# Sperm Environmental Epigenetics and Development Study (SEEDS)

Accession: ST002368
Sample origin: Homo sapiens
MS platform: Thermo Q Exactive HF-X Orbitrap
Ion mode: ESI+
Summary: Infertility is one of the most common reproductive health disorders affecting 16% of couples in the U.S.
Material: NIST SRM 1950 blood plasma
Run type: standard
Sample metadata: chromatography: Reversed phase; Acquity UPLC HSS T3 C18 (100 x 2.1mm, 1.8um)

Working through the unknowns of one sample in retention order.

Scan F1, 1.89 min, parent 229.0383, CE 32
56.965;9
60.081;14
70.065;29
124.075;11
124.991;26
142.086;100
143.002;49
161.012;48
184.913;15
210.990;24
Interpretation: Fragments with one fitting formula: 70.065 C4H8N+. Commonly read as 70.065 (proline immonium), though other structures fit. No confident formula. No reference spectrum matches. The spectrum may be mixed.

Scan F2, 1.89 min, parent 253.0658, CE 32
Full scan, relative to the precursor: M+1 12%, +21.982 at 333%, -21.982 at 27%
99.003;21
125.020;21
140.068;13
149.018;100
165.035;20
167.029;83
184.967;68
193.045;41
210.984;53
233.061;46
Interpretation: Neutral losses: C2H4O2 to 193.045. No confident formula. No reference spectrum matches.

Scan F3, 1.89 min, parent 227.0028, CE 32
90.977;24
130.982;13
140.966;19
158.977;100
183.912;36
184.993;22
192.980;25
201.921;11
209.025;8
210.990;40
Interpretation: Likely inorganic or metal-containing ion. Estimated probability 0.80. The spectrum may be mixed.

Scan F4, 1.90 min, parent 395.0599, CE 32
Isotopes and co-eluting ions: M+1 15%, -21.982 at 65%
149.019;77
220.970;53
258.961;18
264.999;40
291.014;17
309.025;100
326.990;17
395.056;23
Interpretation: No confident formula. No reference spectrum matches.

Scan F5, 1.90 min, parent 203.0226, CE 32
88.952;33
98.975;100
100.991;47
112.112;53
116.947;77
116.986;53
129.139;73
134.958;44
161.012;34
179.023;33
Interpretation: Neutral losses: C2H2O to 161.012. No confident formula. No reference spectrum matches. The spectrum may be mixed.

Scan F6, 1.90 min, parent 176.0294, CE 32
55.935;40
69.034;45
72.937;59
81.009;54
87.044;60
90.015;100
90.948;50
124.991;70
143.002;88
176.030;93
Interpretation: No confident formula. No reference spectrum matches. The spectrum may be mixed.

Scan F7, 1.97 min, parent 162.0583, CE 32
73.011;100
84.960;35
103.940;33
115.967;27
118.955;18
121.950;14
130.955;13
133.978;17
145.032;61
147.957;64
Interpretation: Neutral losses: NH3 to 145.032. No confident formula. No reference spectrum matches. The spectrum may be mixed.

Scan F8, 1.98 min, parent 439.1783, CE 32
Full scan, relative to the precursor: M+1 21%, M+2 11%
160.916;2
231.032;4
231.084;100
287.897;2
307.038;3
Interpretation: Ranked ion formulas (unconfirmed): C22H31O7S+, score 0.79. If right, neutral C22H30O7S, [M+H]+. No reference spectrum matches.

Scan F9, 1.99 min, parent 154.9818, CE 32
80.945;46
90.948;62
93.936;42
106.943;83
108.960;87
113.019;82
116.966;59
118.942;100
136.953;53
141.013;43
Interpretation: Likely inorganic or metal-containing ion. Estimated probability 0.80. The spectrum may be mixed.

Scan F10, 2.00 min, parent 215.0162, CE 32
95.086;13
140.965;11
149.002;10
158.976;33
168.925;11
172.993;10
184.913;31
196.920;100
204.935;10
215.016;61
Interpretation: Likely inorganic or metal-containing ion. A better scan would help confirm this. Estimated probability 0.78.

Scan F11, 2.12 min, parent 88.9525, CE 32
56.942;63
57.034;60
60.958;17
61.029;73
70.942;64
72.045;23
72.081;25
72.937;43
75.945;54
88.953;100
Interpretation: Neutral losses: H2O to 70.942. No confident formula. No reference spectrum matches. The spectrum may be mixed.

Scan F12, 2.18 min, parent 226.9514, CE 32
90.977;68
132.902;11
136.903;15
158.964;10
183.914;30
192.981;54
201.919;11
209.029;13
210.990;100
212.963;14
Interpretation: Likely inorganic or metal-containing ion. Estimated probability 0.80. The spectrum may be mixed.

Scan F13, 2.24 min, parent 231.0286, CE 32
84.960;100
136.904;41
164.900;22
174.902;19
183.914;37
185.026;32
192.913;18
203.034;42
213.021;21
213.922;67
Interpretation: Likely inorganic or metal-containing ion. Estimated probability 0.65. The spectrum may be mixed.

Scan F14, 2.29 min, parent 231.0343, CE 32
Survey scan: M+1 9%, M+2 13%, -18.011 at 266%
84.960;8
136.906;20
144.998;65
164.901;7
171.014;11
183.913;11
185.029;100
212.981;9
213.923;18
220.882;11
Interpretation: Neutral losses: CH2O2 to 185.029, C2H4O2 to 171.014. No confident formula. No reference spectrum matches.

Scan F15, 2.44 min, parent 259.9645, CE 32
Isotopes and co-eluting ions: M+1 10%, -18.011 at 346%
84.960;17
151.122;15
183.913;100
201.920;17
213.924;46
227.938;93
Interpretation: Likely inorganic or metal-containing ion. Estimated probability 0.80.

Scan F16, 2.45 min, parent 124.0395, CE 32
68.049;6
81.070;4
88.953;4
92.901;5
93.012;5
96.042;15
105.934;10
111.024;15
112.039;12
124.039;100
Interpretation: Tentative composition C6H6NO2+. The call may need more than this one scan. The spectrum may be mixed.

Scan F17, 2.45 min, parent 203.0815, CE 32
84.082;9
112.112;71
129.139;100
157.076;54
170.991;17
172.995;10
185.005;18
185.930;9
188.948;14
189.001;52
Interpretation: Neutral losses: CH2O2 to 157.076. Fragments with one fitting formula: 157.076 C10H9N2+. No confident formula. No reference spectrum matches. The spectrum may be mixed.

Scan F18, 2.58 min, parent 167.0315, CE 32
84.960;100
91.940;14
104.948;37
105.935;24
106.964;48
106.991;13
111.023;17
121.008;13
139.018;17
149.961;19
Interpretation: Tentative composition C6H8NaO4+. This ion alone may not settle the call. Some main peaks are unassigned, so the spectrum may be mixed. The spectrum may be mixed.

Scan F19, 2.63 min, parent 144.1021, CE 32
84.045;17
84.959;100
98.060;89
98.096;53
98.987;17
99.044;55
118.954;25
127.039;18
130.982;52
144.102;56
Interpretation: Composition C7H14NO2+; not identified further. The spectrum may be mixed.

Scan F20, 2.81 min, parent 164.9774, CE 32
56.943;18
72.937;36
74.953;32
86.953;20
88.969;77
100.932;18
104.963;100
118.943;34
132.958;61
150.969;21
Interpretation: Likely inorganic or metal-containing ion. Estimated probability 0.80. The spectrum may be mixed.

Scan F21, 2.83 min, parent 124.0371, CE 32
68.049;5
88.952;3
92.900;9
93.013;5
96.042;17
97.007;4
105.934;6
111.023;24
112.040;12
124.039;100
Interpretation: Neutral losses: CO to 96.042. Fragments with one fitting formula: 68.049 C4H6N+. No confident formula. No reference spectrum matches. The spectrum may be mixed.

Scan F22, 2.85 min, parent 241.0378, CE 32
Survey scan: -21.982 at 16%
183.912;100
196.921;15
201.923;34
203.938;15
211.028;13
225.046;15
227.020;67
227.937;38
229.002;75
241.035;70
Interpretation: Likely metal adduct ion. Estimated probability 0.59.

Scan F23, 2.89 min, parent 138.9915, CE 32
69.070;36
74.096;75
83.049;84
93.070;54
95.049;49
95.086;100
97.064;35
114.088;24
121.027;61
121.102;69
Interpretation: No confident formula. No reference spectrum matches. The spectrum may be mixed.

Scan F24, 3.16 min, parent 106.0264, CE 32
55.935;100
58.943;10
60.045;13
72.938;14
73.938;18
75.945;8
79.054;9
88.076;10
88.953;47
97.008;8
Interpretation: No confident formula. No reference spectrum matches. The spectrum may be mixed.

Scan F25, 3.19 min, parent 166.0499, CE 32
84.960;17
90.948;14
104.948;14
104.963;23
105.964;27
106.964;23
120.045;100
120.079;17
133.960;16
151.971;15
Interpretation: Tentative composition C8H8NO3+. Some main peaks are unassigned, so the spectrum may be mixed. The spectrum may be mixed.

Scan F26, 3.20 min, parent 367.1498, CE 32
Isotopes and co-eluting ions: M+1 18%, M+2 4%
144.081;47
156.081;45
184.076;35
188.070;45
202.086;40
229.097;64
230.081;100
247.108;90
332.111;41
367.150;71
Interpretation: Ranked ion formulas (unconfirmed): C17H23N2O7+, score 0.93. If right, neutral C17H22N2O7, [M+H]+. If C17H23N2O7+: fragment formulas: 247.108 C13H15N2O3+, 230.081 C13H12NO3+, 229.097 C13H13N2O2+, 202.086 C12H12NO2+, 188.070 C11H10NO2+, 184.076 C12H10NO+, 156.081 C11H10N+, 144.081 C10H10N+. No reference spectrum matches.

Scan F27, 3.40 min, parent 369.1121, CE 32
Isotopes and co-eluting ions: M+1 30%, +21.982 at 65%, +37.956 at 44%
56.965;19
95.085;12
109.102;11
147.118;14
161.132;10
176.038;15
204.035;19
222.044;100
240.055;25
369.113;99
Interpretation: Fragments with one fitting formula: 161.132 C12H17+, 109.102 C8H13+, 95.085 C7H11+. No confident formula. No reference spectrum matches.

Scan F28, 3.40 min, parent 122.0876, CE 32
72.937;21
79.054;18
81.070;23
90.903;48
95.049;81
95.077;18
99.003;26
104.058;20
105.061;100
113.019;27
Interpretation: Neutral losses: NH3 to 105.061. No confident formula. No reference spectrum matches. The spectrum may be mixed.

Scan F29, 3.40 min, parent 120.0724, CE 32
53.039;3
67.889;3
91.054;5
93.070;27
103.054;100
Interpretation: No confident formula. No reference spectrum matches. The spectrum may be mixed.

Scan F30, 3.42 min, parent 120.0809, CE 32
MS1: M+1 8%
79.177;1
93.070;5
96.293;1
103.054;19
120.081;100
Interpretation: Composition C8H10N+; not identified further. Possibly formed in the source. Estimated probability 1.00.
Assigned peaks: 120.081 = C8H10N+ precursor; 103.054 = C8H7+ (NH3 lost); 93.070 = C7H9+ (HCN lost)
